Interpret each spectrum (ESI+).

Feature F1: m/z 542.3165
strong (>30%): 542.3174 [C24H48NO12+ precursor] 261.1344 [C12H21O6+] 217.1085 [C10H17O5+] 173.0815 [C8H13O4+]
medium (5-30%): 155.0717 [C8H11O3+] 305.1553 525.2950 [C24H45O12+] 526.2888 [C23H44NO12+] 156.0665 [C7H10NO3+] 227.1262 [C12H19O4+] 480.6945 449.2637 181.0878 [C10H13O3+] 495.2199 507.4990 539.3625 137.0589 [C8H9O2+] 495.4948 134.0957 [C9H12N+] 153.0929 [C9H13O2+] 133.0847 [C6H13O3+] 295.1543 [C16H23O5+] 159.0712 506.2926 [C24H44NO10+] 277.0847 [C18H13O3+] 301.1398 317.2058 101.0592 [C5H9O2+] 183.1016 [C10H15O3+] 199.1017 230.0771 425.6665 445.2470 [C22H37O9+] 162.0641 179.1431 [C12H19O+] 211.0968 [C11H15O4+]
Annotation: Tentative composition C24H48NO12+. Estimated probability 0.54. It comes off at 221 s.
Candidates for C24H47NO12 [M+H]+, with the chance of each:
  NCCOCCOCCOCCOCCOCCOCCOCCOCCOC(=O)CCCCC(=O)O, p=0.15
  something else, p=0.85

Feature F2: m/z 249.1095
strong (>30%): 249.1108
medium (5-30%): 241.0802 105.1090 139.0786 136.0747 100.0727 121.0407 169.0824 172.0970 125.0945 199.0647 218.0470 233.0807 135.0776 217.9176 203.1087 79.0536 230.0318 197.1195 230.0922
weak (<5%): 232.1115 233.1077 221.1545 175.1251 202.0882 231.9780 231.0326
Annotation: The ion is C12H18NaO4+. This ion alone may not settle the call. It comes off at 220 s.

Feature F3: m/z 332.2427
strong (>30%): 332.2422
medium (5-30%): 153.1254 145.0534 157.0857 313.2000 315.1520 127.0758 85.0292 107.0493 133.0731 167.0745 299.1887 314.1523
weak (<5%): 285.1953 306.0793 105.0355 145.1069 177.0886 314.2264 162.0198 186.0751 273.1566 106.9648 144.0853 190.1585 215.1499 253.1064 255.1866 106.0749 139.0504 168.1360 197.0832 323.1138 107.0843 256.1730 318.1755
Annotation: The ion is C17H34NO5+. This scan alone may not settle the call. It comes off at 220 s.

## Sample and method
Organism: Homo sapiens
Mass spectrometer: maXis
Preparation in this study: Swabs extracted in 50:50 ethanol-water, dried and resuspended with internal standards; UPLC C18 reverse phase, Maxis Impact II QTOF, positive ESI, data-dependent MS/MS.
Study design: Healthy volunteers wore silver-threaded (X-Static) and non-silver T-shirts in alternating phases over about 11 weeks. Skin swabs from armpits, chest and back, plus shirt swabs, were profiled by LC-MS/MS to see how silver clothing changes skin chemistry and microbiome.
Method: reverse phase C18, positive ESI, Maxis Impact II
Clinical group: healthy
Time: Week 8
Material: skin swab, armpit
Dataset: Lululemon clothes study
MassIVE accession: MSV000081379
